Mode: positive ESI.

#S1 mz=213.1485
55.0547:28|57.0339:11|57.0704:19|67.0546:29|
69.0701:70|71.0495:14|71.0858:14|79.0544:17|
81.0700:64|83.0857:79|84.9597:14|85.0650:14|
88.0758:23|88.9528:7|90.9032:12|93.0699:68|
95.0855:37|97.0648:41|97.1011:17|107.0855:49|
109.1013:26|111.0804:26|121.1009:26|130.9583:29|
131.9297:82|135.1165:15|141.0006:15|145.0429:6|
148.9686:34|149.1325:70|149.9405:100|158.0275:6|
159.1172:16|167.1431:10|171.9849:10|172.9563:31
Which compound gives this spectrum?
Tentatively Dodecanedioic acid, O=C(O)CCCCCCCCCCC(=O)O or a related isomer (C12H22O4, [M+H-H2O]+). Confidence 0.69. Elutes at 272 s.
Peak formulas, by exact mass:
m/z 55.0547 C4H7+
m/z 57.0339 C3H5O+
m/z 57.0704 C4H9+
m/z 67.0546 C5H7+
m/z 69.0701 C5H9+
m/z 71.0495 C4H7O+
m/z 71.0858 C5H11+
m/z 79.0544 C6H7+
m/z 81.0700 C6H9+
m/z 83.0857 C6H11+
m/z 85.0650 C5H9O+
m/z 93.0699 C7H9+
m/z 95.0855 C7H11+
m/z 97.0648 C6H9O+
m/z 97.1011 C7H13+
m/z 107.0855 C8H11+
m/z 109.1013 C8H13+
m/z 111.0804 C7H11O+
m/z 121.1009 C9H13+ (loss of C3H8O3)
m/z 135.1165 C10H15+ (loss of C2H6O3)
m/z 149.1325 C11H17+ (loss of CH2O2 + H2O)
m/z 159.1172 C12H15+ (loss of 3 H2O)
m/z 167.1431 C11H19O+ (loss of CH2O2)
Possible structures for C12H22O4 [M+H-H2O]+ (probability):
0.69 Dodecanedioic acid, O=C(O)CCCCCCCCCCC(=O)O
0.31 not listed

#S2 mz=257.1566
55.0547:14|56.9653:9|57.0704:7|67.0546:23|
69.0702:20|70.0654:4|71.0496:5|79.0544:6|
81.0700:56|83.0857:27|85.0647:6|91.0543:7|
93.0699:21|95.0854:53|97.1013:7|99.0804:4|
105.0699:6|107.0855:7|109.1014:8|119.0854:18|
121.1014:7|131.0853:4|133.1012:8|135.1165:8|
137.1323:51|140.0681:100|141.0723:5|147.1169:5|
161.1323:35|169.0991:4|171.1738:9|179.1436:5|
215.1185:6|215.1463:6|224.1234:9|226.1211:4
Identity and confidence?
Tentative composition C14H25O2S+. This scan alone may not settle the call. Confidence 0.67. Elutes at 274 s.
Peak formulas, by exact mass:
m/z 55.0547 C4H7+
m/z 57.0704 C4H9+
m/z 67.0546 C5H7+
m/z 69.0702 C5H9+
m/z 71.0496 C4H7O+
m/z 79.0544 C6H7+
m/z 81.0700 C6H9+
m/z 83.0857 C6H11+
m/z 85.0647 C5H9O+
m/z 91.0543 C7H7+
m/z 93.0699 C7H9+
m/z 95.0854 C7H11+
m/z 97.1013 C7H13+
m/z 99.0804 C6H11O+
m/z 105.0699 C8H9+
m/z 107.0855 C8H11+
m/z 109.1014 C8H13+
m/z 119.0854 C9H11+
m/z 121.1014 C9H13+
m/z 131.0853 C10H11+
m/z 133.1012 C10H13+
m/z 135.1165 C10H15+
m/z 137.1323 C10H17+
m/z 147.1169 C11H15+
m/z 161.1323 C12H17+ (loss of C2H8O2S)
m/z 171.1738 C11H23O+ (loss of C3H2OS)
m/z 179.1436 C12H19O+ (loss of C2H6OS)
m/z 215.1463 C12H23OS+ (loss of C2H2O)

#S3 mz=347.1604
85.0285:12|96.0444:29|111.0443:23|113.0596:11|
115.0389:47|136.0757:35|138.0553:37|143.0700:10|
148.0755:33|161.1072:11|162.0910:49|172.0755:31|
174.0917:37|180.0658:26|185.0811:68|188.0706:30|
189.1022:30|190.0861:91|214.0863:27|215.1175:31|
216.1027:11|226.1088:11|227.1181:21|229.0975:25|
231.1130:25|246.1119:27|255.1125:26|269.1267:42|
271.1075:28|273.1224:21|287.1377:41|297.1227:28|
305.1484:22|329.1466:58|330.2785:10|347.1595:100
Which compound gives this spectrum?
Tentative composition C18H23N2O5+. Confidence 0.54. Elutes at 277 s.
Peak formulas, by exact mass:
m/z 85.0285 C4H5O2+
m/z 96.0444 C5H6NO+
m/z 111.0443 C6H7O2+
m/z 113.0596 C6H9O2+
m/z 115.0389 C5H7O3+
m/z 136.0757 C8H10NO+
m/z 138.0553 C7H8NO2+
m/z 143.0700 C7H11O3+
m/z 148.0755 C9H10NO+
m/z 161.1072 C10H13N2+
m/z 162.0910 C10H12NO+
m/z 172.0755 C11H10NO+
m/z 174.0917 C11H12NO+
m/z 180.0658 C9H10NO3+
m/z 185.0811 C9H13O4+
m/z 188.0706 C11H10NO2+
m/z 189.1022 C11H13N2O+
m/z 190.0861 C11H12NO2+
m/z 214.0863 C13H12NO2+
m/z 215.1175 C13H15N2O+
m/z 216.1027 C13H14NO2+
m/z 227.1181 C14H15N2O+
m/z 229.0975 C13H13N2O2+
m/z 231.1130 C13H15N2O2+
m/z 246.1119 C14H16NO3+
m/z 255.1125 C15H15N2O2+ (loss of C3H8O3)
m/z 269.1267 C13H19NO5+•
m/z 271.1075 C15H15N2O3+ (loss of C3H8O2)
m/z 273.1224 C15H17N2O3+ (loss of C3H6O2)
m/z 297.1227 C17H17N2O3+ (loss of CH6O2)
m/z 305.1484 C16H21N2O4+ (loss of C2H2O)
m/z 347.1595 C18H23N2O5+ precursor
Possible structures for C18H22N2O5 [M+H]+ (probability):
0.10 CCOC(=O)n1cc(CCNC(C)=O)c2cc(OC)c(C(C)=O)cc21
0.90 not listed

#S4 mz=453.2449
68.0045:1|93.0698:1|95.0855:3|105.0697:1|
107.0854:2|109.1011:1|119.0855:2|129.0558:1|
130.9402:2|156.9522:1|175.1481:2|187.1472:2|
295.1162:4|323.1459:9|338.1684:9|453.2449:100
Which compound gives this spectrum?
Small ions: 119.0855 C9H11+, 109.1011 C8H13+, 107.0854 C8H11+, 105.0697 C8H9+, 95.0855 C7H11+, 93.0698 C7H9+. No formula scored well. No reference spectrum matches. Elutes at 277 s.

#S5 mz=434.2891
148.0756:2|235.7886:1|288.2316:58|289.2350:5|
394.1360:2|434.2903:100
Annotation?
Tentative composition C25H40NO5+. Confidence 0.77. Elutes at 278 s.
Peak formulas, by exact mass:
m/z 288.2316 C19H30NO+
m/z 434.2903 C25H40NO5+ precursor

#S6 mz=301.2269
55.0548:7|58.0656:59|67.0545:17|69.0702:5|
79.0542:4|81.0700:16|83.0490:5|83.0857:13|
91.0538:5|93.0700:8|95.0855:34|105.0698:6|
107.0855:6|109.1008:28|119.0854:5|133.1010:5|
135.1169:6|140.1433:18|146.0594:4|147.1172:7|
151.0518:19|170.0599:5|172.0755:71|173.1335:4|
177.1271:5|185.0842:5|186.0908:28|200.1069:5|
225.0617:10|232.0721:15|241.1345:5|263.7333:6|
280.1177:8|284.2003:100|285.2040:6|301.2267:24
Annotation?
Ion formula C19H29N2O+; adduct and structure open. This scan alone may not settle the call. Confidence 0.96. Elutes at 278 s.
Peak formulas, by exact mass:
m/z 55.0548 C4H7+
m/z 58.0656 C3H8N+
m/z 67.0545 C5H7+
m/z 69.0702 C5H9+
m/z 79.0542 C6H7+
m/z 81.0700 C6H9+
m/z 83.0490 C5H7O+
m/z 83.0857 C6H11+
m/z 91.0538 C7H7+
m/z 93.0700 C7H9+
m/z 95.0855 C7H11+
m/z 105.0698 C8H9+
m/z 107.0855 C8H11+
m/z 109.1008 C8H13+
m/z 119.0854 C9H11+
m/z 133.1010 C10H13+
m/z 135.1169 C10H15+
m/z 140.1433 C9H18N+
m/z 146.0594 C9H8NO+
m/z 147.1172 C11H15+
m/z 172.0755 C11H10NO+
m/z 177.1271 C12H17O+
m/z 186.0908 C12H12NO+
m/z 200.1069 C13H14NO+
m/z 284.2003 C19H26NO+ (loss of NH3)
m/z 301.2267 C19H29N2O+ precursor

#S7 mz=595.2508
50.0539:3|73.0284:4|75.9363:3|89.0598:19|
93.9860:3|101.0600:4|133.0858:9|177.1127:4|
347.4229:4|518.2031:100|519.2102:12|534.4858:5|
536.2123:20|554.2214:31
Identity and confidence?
Small ions: 133.0858 C6H13O3+, 89.0598 C4H9O2+. Possible markers: 89.0598 (polyethylene glycol unit). No formula scored well. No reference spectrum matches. Elutes at 280 s.

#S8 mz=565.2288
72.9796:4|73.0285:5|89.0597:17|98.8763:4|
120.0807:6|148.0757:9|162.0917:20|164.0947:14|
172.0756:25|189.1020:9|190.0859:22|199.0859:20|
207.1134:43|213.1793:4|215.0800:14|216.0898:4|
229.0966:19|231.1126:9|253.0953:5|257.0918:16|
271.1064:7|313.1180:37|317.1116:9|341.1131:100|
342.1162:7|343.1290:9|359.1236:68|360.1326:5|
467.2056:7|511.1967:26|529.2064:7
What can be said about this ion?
Mass differences fit 3 H2O to 511.1967. Small ions: 120.0807 C8H10N+, 89.0597 C4H9O2+. Possible markers: 89.0597 (polyethylene glycol unit). No formula scored well. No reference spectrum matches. Elutes at 283 s.

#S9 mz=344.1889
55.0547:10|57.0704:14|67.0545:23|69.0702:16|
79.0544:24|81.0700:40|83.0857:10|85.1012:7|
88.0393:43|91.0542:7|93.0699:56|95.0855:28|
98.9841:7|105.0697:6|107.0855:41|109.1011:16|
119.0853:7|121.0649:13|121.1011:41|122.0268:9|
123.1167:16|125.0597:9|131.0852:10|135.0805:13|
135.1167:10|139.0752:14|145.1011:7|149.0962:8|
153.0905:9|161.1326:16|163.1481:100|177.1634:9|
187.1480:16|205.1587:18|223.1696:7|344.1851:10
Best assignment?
Ion C17H30NO4S+, likely [M+H]+ of C17H29NO4S; structure open. Confidence 0.73. Elutes at 283 s.
Peak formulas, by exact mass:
m/z 55.0547 C4H7+
m/z 57.0704 C4H9+
m/z 67.0545 C5H7+
m/z 69.0702 C5H9+
m/z 79.0544 C6H7+
m/z 81.0700 C6H9+
m/z 83.0857 C6H11+
m/z 85.1012 C6H13+
m/z 88.0393 C3H6NO2+
m/z 91.0542 C7H7+
m/z 93.0699 C7H9+
m/z 95.0855 C7H11+
m/z 105.0697 C8H9+
m/z 107.0855 C8H11+
m/z 109.1011 C8H13+
m/z 119.0853 C9H11+
m/z 121.0649 C8H9O+
m/z 121.1011 C9H13+
m/z 122.0268 C3H8NO2S+
m/z 123.1167 C9H15+
m/z 125.0597 C7H9O2+
m/z 131.0852 C10H11+
m/z 135.0805 C9H11O+
m/z 135.1167 C10H15+
m/z 139.0752 C8H11O2+
m/z 145.1011 C11H13+
m/z 149.0962 C10H13O+
m/z 153.0905 C9H13O2+
m/z 161.1326 C12H17+
m/z 163.1481 C12H19+
m/z 177.1634 C13H21+
m/z 187.1480 C14H19+
m/z 205.1587 C14H21O+
m/z 223.1696 C14H23O2+
m/z 344.1851 C17H30NO4S+ precursor

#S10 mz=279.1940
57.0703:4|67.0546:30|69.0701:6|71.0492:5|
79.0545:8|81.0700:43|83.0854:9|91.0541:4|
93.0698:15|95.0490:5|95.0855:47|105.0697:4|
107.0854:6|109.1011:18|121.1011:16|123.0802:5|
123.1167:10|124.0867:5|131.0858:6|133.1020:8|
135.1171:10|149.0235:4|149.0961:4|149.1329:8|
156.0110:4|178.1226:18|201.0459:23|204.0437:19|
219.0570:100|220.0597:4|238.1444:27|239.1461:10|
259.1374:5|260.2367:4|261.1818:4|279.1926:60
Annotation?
Small ions: 149.1329 C11H17+, 135.1171 C10H15+, 131.0858 C10H11+, 123.1167 C9H15+, 121.1011 C9H13+, 109.1011 C8H13+, 107.0854 C8H11+, 95.0855 C7H11+, 93.0698 C7H9+, 83.0854 C6H11+, 81.0700 C6H9+, 79.0545 C6H7+, 71.0492 C4H7O+, 69.0701 C5H9+, 67.0546 C5H7+. No formula scored well. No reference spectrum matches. Elutes at 285 s.

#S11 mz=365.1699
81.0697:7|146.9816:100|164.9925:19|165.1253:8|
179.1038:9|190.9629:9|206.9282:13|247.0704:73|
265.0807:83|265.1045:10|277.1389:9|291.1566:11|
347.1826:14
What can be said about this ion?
Formula candidates: C14H31NaO7P+ 0.68. The first would be C14H31O7P as [M+Na]+. Under C14H31NaO7P+: assigned ions: 265.0807 C8H19NaO6P+, 247.0704 C8H17NaO5P+, 165.1253 C9H18NaO+, 164.9925 C2H7NaO5P+, 146.9816 C2H5NaO4P+, 81.0697 C6H9+. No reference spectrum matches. Elutes at 285 s.

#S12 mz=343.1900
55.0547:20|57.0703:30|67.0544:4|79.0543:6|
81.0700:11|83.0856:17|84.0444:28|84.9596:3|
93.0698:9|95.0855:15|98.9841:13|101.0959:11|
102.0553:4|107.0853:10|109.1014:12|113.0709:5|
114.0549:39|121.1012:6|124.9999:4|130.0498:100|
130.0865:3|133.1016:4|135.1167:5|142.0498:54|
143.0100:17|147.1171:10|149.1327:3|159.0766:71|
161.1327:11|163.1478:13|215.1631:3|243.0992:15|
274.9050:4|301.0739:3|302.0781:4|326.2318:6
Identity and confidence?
Small ions: 163.1478 C12H19+, 161.1327 C12H17+, 147.1171 C11H15+, 142.0498 C6H8NO3+, 135.1167 C10H15+, 130.0498 C5H8NO3+, 121.1012 C9H13+, 114.0549 C5H8NO2+, 109.1014 C8H13+, 107.0853 C8H11+, 101.0959 C6H13O+, 95.0855 C7H11+, 93.0698 C7H9+, 84.0444 C4H6NO+, 83.0856 C6H11+, 81.0700 C6H9+, 79.0543 C6H7+, 57.0703 C4H9+, 55.0547 C4H7+. Possible markers: 84.0444 (glutamate or glutamine fragment). No formula scored well. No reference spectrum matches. Elutes at 285 s.

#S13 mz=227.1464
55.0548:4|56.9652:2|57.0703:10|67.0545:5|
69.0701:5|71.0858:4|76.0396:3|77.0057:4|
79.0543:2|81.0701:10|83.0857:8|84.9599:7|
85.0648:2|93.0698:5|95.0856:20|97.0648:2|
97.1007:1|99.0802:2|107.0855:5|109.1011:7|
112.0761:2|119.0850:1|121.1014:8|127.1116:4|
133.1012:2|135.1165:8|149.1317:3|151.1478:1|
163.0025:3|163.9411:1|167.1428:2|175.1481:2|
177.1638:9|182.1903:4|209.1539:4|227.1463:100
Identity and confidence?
Tentative composition C13H23OS+. Confidence 0.63. Elutes at 289 s.
Peak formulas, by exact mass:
m/z 55.0548 C4H7+
m/z 57.0703 C4H9+
m/z 67.0545 C5H7+
m/z 69.0701 C5H9+
m/z 71.0858 C5H11+
m/z 77.0057 C2H5OS+
m/z 79.0543 C6H7+
m/z 81.0701 C6H9+
m/z 83.0857 C6H11+
m/z 85.0648 C5H9O+
m/z 93.0698 C7H9+
m/z 95.0856 C7H11+
m/z 97.0648 C6H9O+
m/z 97.1007 C7H13+
m/z 99.0802 C6H11O+
m/z 107.0855 C8H11+
m/z 109.1011 C8H13+
m/z 119.0850 C9H11+
m/z 121.1014 C9H13+
m/z 127.1116 C8H15O+
m/z 133.1012 C10H13+ (loss of C3H10OS)
m/z 135.1165 C10H15+ (loss of C3H8OS)
m/z 149.1317 C11H17+ (loss of C2H6OS)
m/z 151.1478 C11H19+ (loss of C2H4OS)
m/z 167.1428 C11H19O+ (loss of C2H4S)
m/z 175.1481 C13H19+ (loss of H4OS)
m/z 177.1638 C13H21+ (loss of H2OS)
m/z 227.1463 C13H23OS+ precursor

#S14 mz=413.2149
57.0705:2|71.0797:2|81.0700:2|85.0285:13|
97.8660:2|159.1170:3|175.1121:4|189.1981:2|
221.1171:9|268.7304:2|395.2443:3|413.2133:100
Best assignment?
Small ions: 159.1170 C12H15+, 85.0285 C4H5O2+, 81.0700 C6H9+, 57.0705 C4H9+. Formula candidates: C19H34NaO8+ 0.18. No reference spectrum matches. Elutes at 290 s.

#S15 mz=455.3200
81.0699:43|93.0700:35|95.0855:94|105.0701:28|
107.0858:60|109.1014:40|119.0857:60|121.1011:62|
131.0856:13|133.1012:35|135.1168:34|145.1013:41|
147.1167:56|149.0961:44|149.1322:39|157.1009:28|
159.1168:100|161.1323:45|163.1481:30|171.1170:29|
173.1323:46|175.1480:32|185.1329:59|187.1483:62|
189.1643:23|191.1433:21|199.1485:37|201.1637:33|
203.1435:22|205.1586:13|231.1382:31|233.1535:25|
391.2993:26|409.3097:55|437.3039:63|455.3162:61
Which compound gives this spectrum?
Small ions: 173.1323 C13H17+, 171.1170 C13H15+, 163.1481 C12H19+, 161.1323 C12H17+, 159.1168 C12H15+, 157.1009 C12H13+, 149.1322 C11H17+, 149.0961 C10H13O+, 147.1167 C11H15+, 145.1013 C11H13+, 135.1168 C10H15+, 133.1012 C10H13+, 131.0856 C10H11+, 121.1011 C9H13+, 119.0857 C9H11+, 109.1014 C8H13+, 107.0858 C8H11+, 105.0701 C8H9+, 95.0855 C7H11+, 93.0700 C7H9+, 81.0699 C6H9+. No formula scored well. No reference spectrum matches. Elutes at 290 s.

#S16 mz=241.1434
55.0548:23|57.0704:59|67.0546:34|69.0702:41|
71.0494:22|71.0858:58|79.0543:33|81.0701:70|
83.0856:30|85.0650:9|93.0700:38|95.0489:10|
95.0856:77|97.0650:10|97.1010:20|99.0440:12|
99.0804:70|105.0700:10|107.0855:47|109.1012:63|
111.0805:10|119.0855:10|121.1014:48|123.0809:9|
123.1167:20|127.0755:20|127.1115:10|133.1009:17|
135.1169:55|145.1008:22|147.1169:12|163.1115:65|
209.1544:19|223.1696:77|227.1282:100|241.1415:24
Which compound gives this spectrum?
Tentative composition C13H21O4+. Confidence 0.78. Elutes at 292 s.
Peak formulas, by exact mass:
m/z 55.0548 C4H7+
m/z 57.0704 C4H9+
m/z 67.0546 C5H7+
m/z 69.0702 C5H9+
m/z 71.0494 C4H7O+
m/z 71.0858 C5H11+
m/z 79.0543 C6H7+
m/z 81.0701 C6H9+
m/z 83.0856 C6H11+
m/z 85.0650 C5H9O+
m/z 93.0700 C7H9+
m/z 95.0489 C6H7O+
m/z 95.0856 C7H11+
m/z 97.0650 C6H9O+
m/z 97.1010 C7H13+
m/z 99.0440 C5H7O2+
m/z 99.0804 C6H11O+
m/z 105.0700 C8H9+
m/z 107.0855 C8H11+
m/z 109.1012 C8H13+
m/z 111.0805 C7H11O+
m/z 119.0855 C9H11+
m/z 121.1014 C9H13+
m/z 123.0809 C8H11O+
m/z 123.1167 C9H15+
m/z 127.0755 C7H11O2+
m/z 127.1115 C8H15O+
m/z 133.1009 C10H13+
m/z 135.1169 C10H15+
m/z 145.1008 C11H13+ (loss of C2H8O4)
m/z 147.1169 C11H15+ (loss of C2H6O4)
m/z 163.1115 C11H15O+ (loss of C2H6O3)
m/z 227.1282 C12H19O4+ (loss of CH2)
m/z 241.1415 C13H21O4+ precursor

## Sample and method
Species: Mus musculus
MS platform: Q Exactive
Preparation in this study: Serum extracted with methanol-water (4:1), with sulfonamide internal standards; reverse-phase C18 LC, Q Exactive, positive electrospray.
Sample metadata: method: C18 reverse phase, positive mode, Q Exactive; strain: C57BL/6N; treatment: sleep deprivation; material: serum; extract: methanol-water (4:1)
Data set: ONR Primary - plasma
MassIVE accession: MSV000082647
